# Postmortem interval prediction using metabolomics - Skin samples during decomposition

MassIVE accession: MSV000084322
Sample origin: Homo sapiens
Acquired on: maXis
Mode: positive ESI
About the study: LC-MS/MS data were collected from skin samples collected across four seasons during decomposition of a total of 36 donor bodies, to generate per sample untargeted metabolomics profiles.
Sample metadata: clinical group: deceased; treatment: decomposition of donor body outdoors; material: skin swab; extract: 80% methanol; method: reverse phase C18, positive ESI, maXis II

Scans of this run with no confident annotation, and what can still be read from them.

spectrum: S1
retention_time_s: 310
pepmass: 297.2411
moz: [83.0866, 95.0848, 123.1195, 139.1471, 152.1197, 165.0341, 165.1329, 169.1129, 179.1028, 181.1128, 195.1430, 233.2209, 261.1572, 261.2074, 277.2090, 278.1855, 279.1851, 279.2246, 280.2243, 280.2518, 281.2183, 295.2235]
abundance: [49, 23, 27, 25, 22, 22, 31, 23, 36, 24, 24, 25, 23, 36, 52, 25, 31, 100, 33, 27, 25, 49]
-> Tentative composition C18H33O3+. Some main peaks are unassigned, so the spectrum may be mixed.

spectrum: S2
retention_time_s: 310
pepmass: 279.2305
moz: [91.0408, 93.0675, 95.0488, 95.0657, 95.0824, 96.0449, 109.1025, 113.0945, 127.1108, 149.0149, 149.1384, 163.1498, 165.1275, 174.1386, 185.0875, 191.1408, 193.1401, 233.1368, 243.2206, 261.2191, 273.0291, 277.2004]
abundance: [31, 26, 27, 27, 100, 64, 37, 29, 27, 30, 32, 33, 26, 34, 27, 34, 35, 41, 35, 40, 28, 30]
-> Precursor loses H2O to 261.2191. Small ions: 163.1498 C12H19+, 109.1025 C8H13+.

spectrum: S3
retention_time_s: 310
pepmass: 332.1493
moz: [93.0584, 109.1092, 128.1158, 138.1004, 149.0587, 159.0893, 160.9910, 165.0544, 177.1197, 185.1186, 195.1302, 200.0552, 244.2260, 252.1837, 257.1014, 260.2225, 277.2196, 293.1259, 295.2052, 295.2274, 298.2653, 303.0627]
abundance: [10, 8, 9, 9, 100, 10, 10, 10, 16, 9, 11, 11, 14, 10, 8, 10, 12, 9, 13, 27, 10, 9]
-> Tentative composition C18H22NO5+.

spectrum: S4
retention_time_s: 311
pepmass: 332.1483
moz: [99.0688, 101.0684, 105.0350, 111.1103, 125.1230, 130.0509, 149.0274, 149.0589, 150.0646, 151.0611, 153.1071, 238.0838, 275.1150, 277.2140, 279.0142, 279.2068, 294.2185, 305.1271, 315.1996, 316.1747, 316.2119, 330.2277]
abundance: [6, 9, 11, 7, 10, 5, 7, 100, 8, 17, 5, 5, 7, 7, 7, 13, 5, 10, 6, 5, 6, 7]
ion: [null, null, "C7H5O+", null, null, "C5H8NO3+", null, "C9H9O2+", null, null, null, null, null, null, null, null, null, null, null, null, null, null]
-> Composition C18H22NO5+; not identified further. A better scan would help confirm this.
Chance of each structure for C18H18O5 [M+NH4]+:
  30% Diethylene glycol dibenzoate, O=C(OCCOCCOC(=O)c1ccccc1)c1ccccc1
  70% none of these

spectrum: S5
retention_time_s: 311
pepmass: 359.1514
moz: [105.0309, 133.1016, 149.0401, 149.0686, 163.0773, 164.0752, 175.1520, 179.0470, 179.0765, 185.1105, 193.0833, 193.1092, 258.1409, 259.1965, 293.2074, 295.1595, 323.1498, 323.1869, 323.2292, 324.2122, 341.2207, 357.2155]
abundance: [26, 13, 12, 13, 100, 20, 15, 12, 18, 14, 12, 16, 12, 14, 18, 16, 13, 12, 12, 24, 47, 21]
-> Tentative composition C20H23O6+. A better scan would help confirm this. Some main peaks are unassigned, so the spectrum may be mixed.

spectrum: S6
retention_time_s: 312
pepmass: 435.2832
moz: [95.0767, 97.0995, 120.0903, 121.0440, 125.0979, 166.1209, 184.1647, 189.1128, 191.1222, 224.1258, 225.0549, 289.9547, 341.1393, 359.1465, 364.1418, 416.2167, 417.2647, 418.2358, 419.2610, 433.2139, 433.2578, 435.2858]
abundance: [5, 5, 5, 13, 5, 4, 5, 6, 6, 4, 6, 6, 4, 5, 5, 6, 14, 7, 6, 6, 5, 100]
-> Small ions: 125.0979 C8H13O+, 97.0995 C7H13+.

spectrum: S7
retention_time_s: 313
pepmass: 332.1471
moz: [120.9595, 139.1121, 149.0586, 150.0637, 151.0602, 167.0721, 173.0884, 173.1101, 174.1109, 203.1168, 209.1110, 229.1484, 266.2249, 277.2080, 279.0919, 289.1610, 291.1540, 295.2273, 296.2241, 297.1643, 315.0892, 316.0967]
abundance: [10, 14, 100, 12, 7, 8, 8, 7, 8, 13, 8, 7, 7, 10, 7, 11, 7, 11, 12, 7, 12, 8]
ion: [null, "C9H15O+", "C9H9O2+", null, null, "C9H11O3+", null, null, "C8H16NO3+", null, null, null, null, null, null, null, null, null, null, null, null, null]
-> Composition C18H22NO5+; not identified further. A better scan would help confirm this.
Chance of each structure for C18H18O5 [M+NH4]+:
  30% Diethylene glycol dibenzoate, O=C(OCCOCCOC(=O)c1ccccc1)c1ccccc1
  70% none of these

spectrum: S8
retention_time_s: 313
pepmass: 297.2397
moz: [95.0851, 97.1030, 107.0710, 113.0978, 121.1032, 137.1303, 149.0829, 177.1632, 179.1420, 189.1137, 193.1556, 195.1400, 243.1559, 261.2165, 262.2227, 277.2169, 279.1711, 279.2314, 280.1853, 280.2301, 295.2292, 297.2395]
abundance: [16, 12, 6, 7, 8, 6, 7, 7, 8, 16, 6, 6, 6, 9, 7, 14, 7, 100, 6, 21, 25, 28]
ion: ["C7H11+", "C7H13+", "C4H11O3+", "C7H13O+", null, null, null, "C13H21+", "C12H19O+", null, null, "C12H19O2+", null, null, null, null, null, "C18H31O2+ (H2O lost)", null, null, null, "C18H33O3+ (precursor)"]
-> Tentative composition C18H33O3+.

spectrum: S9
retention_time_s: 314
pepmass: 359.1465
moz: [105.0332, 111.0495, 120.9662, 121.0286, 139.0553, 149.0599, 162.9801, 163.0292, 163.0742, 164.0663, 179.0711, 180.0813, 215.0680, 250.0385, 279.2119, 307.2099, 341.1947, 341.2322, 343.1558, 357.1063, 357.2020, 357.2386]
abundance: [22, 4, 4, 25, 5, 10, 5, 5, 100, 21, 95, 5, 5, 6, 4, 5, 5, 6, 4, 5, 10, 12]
ion: ["C7H5O+", null, null, "C7H5O2+", "C11H7+", "C9H9O2+", null, null, "C10H11O2+", null, "C10H11O3+", null, "C13H11O3+", null, null, null, null, null, null, null, null, null]
-> Ion C20H23O6+, likely [M+H]+ of C20H22O6; structure open.

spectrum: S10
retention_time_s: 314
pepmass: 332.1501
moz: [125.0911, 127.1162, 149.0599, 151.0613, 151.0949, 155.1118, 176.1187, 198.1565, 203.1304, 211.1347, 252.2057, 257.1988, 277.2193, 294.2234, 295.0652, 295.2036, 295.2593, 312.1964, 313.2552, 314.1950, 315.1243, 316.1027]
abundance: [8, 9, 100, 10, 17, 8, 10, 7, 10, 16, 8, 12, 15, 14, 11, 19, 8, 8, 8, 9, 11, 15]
ion: [null, null, "C9H9O2+", "C5H11O5+", "C6H15O4+", null, null, null, null, "C12H19O3+", null, null, null, null, null, null, null, null, null, null, "C18H19O5+ (NH3 lost)", null]
-> Composition C18H22NO5+; not identified further. A better scan would help confirm this.
Chance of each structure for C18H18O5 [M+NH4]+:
  30% Diethylene glycol dibenzoate, O=C(OCCOCCOC(=O)c1ccccc1)c1ccccc1
  70% none of these

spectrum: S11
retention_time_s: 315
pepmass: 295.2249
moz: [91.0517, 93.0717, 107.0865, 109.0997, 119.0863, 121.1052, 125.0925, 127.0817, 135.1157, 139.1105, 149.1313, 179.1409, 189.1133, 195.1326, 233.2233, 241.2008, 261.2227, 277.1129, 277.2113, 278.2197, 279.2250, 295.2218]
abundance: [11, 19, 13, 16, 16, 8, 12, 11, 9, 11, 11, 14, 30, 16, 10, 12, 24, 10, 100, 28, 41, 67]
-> Small ions: 119.0863 C9H11+, 107.0865 C8H11+, 93.0717 C7H9+.

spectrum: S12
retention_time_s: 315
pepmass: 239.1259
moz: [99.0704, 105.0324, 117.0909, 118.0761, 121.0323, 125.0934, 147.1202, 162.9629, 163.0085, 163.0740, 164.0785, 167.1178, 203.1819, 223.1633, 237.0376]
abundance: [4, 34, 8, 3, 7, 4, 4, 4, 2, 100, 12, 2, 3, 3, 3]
ion: [null, "C7H5O+", "C6H13O2+", null, null, null, null, null, null, "C10H11O2+ (C3H8O2 lost)", null, null, null, null, null]
-> Ion C13H19O4+, likely [M+H]+ of C13H18O4; structure open. A better scan would help confirm this.
Chance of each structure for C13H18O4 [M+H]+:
  17% 1-(2-hydroxypropoxy)propan-2-yl benzoate, CC(O)COCC(C)OC(=O)c1ccccc1
  8% 1-(1-hydroxypropan-2-yloxy)propan-2-yl benzoate, CC(CO)OCC(C)OC(=O)c1ccccc1
  8% 2-(2-hydroxypropoxy)propyl benzoate, CC(O)COC(C)COC(=O)c1ccccc1
  5% 3-(3-hydroxypropoxy)propyl benzoate, O=C(OCCCOCCCO)c1ccccc1
  4% 2-(1-hydroxypropan-2-yloxy)propyl benzoate, CC(CO)OC(C)COC(=O)c1ccccc1
  58% none of these

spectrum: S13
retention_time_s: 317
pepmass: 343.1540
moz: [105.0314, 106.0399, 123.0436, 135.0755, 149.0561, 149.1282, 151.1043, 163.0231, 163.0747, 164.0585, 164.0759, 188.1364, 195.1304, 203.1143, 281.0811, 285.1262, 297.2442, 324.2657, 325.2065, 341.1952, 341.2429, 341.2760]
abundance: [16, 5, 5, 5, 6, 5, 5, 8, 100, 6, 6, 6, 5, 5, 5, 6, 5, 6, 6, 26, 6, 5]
ion: [null, null, "C7H7O2+", null, null, null, null, null, "C10H11O2+", null, null, null, null, null, "C17H13O4+ (C3H10O lost)", null, null, null, null, null, null, null]
-> [M+H]+ of C20H22O5; probably Di(propylene glycol) dibenzoate, CC(COCC(C)OC(=O)c1ccccc1)OC(=O)c1ccccc1 or a near isomer.
Chance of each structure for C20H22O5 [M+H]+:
  43% Di(propylene glycol) dibenzoate, CC(COCC(C)OC(=O)c1ccccc1)OC(=O)c1ccccc1
  57% none of these

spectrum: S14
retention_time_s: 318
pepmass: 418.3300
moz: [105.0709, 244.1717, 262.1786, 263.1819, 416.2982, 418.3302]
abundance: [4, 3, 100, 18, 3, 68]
ion: [null, null, "C16H24NO2+", null, null, "C26H44NO3+ (precursor)"]
-> Tentative composition C26H44NO3+.

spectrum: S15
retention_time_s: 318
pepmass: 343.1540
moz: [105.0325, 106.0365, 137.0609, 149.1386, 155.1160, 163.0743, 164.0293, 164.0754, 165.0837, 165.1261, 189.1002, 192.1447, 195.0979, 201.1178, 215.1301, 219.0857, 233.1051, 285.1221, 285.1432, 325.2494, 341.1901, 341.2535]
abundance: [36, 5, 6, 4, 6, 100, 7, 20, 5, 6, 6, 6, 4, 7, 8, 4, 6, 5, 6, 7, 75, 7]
ion: ["C7H5O+", null, "C8H9O2+", null, null, "C10H11O2+", null, null, null, "C11H17O+", null, null, null, null, null, null, null, null, null, null, null, null]
-> [M+H]+ of C20H22O5; best candidate, uncertain: Di(propylene glycol) dibenzoate, CC(COCC(C)OC(=O)c1ccccc1)OC(=O)c1ccccc1. Class: Benzene and substituted derivatives.
Chance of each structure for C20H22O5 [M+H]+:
  59% Di(propylene glycol) dibenzoate, CC(COCC(C)OC(=O)c1ccccc1)OC(=O)c1ccccc1
  7% 2-(2-benzoyloxypropoxy)propyl benzoate, CC(COC(=O)c1ccccc1)OCC(C)OC(=O)c1ccccc1
  6% 3-(3-benzoyloxypropoxy)propyl benzoate, O=C(OCCCOCCCOC(=O)c1ccccc1)c1ccccc1
  28% none of these
